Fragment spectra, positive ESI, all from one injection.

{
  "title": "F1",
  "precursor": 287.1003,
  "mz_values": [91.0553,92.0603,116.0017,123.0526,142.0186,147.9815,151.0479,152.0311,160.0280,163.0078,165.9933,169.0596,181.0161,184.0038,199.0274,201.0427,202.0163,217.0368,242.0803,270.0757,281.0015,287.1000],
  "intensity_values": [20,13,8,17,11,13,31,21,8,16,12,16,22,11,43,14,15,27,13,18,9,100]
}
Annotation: Ion C13H16N2NaO4+, likely [M+Na]+ of C13H16N2O4; structure open. Class: Carboxylic acids and derivatives. A better scan would help confirm this. (p = 0.92). Retention time: 124 s.
Peak formulas, by exact mass: 287.1000 C13H16N2NaO4+ precursor; 152.0311 C5H7NNaO3+; 151.0479 C5H8N2NaO2+; 123.0526 C4H8N2NaO+
Ranked candidates for C13H16N2O4 [M+Na]+: Phenylacetylglutamine, NC(=O)CCC(NC(=O)Cc1ccccc1)C(=O)O, p=0.42; something else, p=0.58

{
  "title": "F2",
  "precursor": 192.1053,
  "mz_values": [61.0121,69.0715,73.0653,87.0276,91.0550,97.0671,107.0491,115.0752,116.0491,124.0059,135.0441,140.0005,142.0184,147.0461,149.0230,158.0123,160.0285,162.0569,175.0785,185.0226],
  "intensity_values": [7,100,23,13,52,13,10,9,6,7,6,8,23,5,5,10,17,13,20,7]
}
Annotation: Best ion formula, uncertain: C8H18NO2S+. This spectrum alone may not be enough to confirm it. Some main peaks are unassigned, so the spectrum may be mixed. Retention time: 127 s.

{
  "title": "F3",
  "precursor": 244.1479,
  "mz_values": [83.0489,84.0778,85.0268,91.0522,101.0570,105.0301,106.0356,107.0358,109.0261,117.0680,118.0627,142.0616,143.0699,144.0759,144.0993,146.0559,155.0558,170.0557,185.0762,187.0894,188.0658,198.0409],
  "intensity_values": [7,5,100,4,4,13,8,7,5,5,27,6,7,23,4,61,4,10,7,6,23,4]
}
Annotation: No confident formula. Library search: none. Retention time: 83 s.

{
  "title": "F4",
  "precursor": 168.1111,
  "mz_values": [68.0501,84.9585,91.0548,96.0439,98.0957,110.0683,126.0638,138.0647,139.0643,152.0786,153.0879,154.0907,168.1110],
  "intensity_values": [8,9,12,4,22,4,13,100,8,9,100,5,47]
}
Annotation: Losses from the precursor: C3H6 to 126.0638. Small ions: 98.0957 C6H12N+. No confident formula. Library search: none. Retention time: 106 s.

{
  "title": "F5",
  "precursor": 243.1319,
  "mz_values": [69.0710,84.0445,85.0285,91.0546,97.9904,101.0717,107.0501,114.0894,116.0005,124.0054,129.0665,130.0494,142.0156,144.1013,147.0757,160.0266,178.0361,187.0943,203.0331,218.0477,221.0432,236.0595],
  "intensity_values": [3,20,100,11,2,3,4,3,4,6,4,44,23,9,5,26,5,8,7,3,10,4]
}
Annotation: Ion C11H19N2O4+, likely [M+H]+ of C11H18N2O4; structure open. Class: Carboxylic acids and derivatives. (p = 0.71). Retention time: 111 s.
Peak formulas, by exact mass: 147.0757 C5H11N2O3+ (loss of C6H8O); 144.1013 C7H14NO2+ (loss of C4H5NO2); 130.0494 C5H8NO3+; 91.0546 C7H7+; 85.0285 C4H5O2+; 84.0445 C4H6NO+
Ranked candidates for C11H18N2O4 [M+H]+: 5-amino-2-(hex-2-enoylamino)-5-oxopentanoic acid, CCCC=CC(=O)NC(CCC(N)=O)C(=O)O (in silico), p=0.11; something else, p=0.89

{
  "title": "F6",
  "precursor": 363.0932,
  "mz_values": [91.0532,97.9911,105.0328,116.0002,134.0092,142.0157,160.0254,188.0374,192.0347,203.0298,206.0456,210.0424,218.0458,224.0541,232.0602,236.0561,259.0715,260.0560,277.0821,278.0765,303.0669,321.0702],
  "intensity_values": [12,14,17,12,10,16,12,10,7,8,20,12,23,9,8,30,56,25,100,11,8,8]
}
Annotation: Ranked ion formulas (unconfirmed): C15H15N4O7+ (score 0.43, explains 84%). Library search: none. Retention time: 104 s.

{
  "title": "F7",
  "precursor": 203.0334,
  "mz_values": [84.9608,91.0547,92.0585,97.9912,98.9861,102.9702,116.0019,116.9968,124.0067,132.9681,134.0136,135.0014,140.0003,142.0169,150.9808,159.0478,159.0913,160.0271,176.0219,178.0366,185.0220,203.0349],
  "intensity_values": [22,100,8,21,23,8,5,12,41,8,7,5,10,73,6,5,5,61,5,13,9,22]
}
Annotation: Best ion formula, uncertain: C11H7O4+. Some main peaks are unassigned, so the spectrum may be mixed. Retention time: 118 s.

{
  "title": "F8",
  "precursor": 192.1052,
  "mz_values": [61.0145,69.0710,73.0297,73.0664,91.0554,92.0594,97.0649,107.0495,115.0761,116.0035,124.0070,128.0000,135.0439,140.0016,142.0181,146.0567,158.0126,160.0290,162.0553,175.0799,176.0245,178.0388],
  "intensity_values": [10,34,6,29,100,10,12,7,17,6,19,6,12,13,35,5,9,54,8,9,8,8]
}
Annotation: Composition C8H18NO2S+; not identified further. A better scan would help confirm this. Some main peaks are unassigned, so the spectrum may be mixed. Retention time: 124 s.

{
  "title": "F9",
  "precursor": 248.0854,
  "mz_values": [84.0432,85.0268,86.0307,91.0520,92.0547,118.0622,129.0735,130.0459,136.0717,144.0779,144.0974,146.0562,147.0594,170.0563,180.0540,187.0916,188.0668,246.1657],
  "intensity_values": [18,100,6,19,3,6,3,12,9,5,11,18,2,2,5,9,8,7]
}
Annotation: Ranked ion formulas (unconfirmed): C12H14N3OS+ (score 0.09, explains 25%). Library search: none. Retention time: 94 s.

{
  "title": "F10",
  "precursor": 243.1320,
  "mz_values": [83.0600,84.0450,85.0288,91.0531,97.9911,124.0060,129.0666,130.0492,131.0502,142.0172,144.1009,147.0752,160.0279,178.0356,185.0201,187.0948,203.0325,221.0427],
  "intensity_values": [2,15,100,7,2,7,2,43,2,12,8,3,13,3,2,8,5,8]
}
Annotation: Best ion formula, uncertain: C11H19N2O4+. Class: Carboxylic acids and derivatives. (p = 0.74). Retention time: 113 s.
Peak formulas, by exact mass: 130.0492 C5H8NO3+; 85.0288 C4H5O2+; 84.0450 C4H6NO+
Ranked candidates for C11H18N2O4 [M+H]+: 5-amino-2-(hex-2-enoylamino)-5-oxopentanoic acid, CCCC=CC(=O)NC(CCC(N)=O)C(=O)O (in silico), p=0.11; something else, p=0.89

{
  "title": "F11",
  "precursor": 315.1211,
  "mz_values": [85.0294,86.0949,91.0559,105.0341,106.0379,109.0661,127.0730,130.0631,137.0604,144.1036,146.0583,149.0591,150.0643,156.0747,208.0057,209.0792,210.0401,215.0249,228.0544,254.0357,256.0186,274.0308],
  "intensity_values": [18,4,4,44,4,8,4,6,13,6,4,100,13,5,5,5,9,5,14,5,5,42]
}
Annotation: Tentatively Diethylene glycol dibenzoate, O=C(OCCOCCOC(=O)c1ccccc1)c1ccccc1 (C18H18O5, [M+H]+). (p = 0.51). Retention time: 77 s.
Peak formulas, by exact mass: 149.0591 C9H9O2+; 137.0604 C8H9O2+; 105.0341 C7H5O+; 85.0294 C4H5O2+
Ranked candidates for C18H18O5 [M+H]+: Diethylene glycol dibenzoate, O=C(OCCOCCOC(=O)c1ccccc1)c1ccccc1, p=0.51; something else, p=0.49

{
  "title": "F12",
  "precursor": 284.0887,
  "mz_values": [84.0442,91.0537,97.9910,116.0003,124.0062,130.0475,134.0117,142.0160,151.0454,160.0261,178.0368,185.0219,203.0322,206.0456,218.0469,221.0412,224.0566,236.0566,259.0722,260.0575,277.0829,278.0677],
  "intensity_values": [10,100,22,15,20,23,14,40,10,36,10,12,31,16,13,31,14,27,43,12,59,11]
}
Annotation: Small ions: 91.0537 C7H7+, 84.0442 C4H6NO+. Possible markers: 91.0537 (benzyl or tropylium). No confident formula. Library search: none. Retention time: 106 s.

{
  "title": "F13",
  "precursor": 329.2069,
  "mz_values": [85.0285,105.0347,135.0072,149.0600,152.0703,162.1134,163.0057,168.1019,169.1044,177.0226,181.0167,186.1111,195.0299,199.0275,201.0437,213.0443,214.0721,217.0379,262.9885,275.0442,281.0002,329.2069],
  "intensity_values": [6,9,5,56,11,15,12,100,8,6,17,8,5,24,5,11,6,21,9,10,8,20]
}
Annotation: Ion C16H29N2O5+, likely [M+H]+ of C16H28N2O5; structure open. (p = 0.77). Retention time: 136 s.
Peak formulas, by exact mass: 329.2069 C16H29N2O5+ precursor; 214.0721 C9H12NO5+; 168.1019 C9H14NO2+; 162.1134 C7H16NO3+; 152.0703 C8H10NO2+; 149.0600 C9H9O2+; 85.0285 C4H5O2+
Ranked candidates for C16H28N2O5 [M+H]+: C[N+](C)(C)CC(CC(=O)[O-])OC(=O)CCC(=O)N1CCCCC1 (in silico), p=0.17; something else, p=0.83

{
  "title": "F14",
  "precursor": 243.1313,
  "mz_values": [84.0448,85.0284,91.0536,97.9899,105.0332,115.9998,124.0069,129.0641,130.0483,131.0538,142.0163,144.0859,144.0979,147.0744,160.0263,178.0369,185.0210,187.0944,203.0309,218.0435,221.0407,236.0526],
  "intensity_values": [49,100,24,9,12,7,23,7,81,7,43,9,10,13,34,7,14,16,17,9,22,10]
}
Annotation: No confident formula. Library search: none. Retention time: 108 s.

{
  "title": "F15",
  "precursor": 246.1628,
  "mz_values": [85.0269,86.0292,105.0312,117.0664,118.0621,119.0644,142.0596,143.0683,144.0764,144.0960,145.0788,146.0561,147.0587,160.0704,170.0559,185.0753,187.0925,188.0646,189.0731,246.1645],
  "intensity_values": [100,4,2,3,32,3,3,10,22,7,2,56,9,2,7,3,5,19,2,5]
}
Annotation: No confident formula. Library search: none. Retention time: 87 s.

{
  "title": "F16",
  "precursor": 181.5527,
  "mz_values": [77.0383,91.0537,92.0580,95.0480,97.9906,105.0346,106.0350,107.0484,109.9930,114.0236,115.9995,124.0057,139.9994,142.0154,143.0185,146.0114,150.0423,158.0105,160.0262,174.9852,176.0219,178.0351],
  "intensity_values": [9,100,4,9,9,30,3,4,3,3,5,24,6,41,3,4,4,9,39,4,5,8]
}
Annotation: No confident formula. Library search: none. Retention time: 109 s.

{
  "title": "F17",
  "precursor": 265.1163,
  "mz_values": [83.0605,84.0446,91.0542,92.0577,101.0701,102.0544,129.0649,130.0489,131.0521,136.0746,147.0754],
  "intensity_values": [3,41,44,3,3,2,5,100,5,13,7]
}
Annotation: Best ion formula, uncertain: C11H18N2NaO4+. This ion alone may not settle the call. Retention time: 111 s.

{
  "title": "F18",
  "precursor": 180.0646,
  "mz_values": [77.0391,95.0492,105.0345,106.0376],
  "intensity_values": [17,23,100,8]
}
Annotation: Composition C9H10NO3+; not identified further. A better scan would help confirm this. (p = 0.94). Retention time: 76 s.
Peak formulas, by exact mass: 105.0345 C7H5O+ (loss of C2H5NO2); 95.0492 C6H7O+ (loss of C3H3NO2); 77.0391 C6H5+

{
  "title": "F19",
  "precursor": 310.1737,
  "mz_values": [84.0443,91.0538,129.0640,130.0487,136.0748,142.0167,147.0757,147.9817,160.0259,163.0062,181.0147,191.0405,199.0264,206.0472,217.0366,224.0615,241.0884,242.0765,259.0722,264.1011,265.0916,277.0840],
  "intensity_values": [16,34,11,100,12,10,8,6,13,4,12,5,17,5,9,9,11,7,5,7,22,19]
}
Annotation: Small ions: 147.0757 C5H11N2O3+, 91.0538 C7H7+, 84.0443 C4H6NO+. Possible markers: 91.0538 (benzyl or tropylium), 84.0443 (glutamate or glutamine fragment). No confident formula. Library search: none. Retention time: 112 s.

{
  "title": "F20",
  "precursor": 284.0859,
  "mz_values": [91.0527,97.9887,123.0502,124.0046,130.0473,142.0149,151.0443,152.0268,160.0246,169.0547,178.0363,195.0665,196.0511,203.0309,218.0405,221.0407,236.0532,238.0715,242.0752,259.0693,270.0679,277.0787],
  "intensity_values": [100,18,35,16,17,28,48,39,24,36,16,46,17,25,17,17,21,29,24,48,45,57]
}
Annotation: Losses from the precursor: C2H2O to 242.0752. No confident formula. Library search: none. Retention time: 97 s.

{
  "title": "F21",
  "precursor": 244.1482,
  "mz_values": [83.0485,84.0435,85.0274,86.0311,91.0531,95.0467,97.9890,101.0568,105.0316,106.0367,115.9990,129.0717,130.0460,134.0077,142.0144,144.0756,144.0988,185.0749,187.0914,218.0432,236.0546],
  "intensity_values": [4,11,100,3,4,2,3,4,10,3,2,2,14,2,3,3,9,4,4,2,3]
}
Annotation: Small ions: 84.0435 C4H6NO+. Ranked ion formulas (unconfirmed): C11H22N3OS+ (score 0.10, explains 41%). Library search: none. Retention time: 95 s.

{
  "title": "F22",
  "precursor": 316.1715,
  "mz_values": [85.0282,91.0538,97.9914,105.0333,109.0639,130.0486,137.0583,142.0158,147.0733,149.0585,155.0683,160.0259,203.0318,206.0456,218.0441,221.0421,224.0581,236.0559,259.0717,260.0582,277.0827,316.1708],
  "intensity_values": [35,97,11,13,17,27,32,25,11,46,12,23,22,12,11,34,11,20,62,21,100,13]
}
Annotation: Small ions: 91.0538 C7H7+, 85.0282 C4H5O2+. Possible markers: 91.0538 (benzyl or tropylium). No confident formula. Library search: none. Retention time: 107 s.

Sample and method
Sample origin: Homo sapiens
Mass spectrometer: impact
This injection: clinical group: non-type 1 diabetes; material: Urine; method: C18 RP-UHPLC, positive mode, Bruker Maxis Impact
Study: SEED - Disease-associated microbial species, for disease diagnosis and preventionof Type I diabetes
Tags: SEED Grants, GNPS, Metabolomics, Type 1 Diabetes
